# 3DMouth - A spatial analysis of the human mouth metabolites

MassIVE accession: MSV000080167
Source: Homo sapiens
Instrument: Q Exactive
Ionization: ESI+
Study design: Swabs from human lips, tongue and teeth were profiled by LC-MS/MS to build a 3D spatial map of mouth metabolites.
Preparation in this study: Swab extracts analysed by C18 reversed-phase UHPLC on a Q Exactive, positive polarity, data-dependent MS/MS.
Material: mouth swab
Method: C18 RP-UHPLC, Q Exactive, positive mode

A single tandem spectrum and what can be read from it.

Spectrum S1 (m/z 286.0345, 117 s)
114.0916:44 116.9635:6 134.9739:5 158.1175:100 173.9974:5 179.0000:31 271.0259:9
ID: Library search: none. Candidate ion formulas, none certain: C8H17NO4PS2+ (score 0.13, explains 95%).
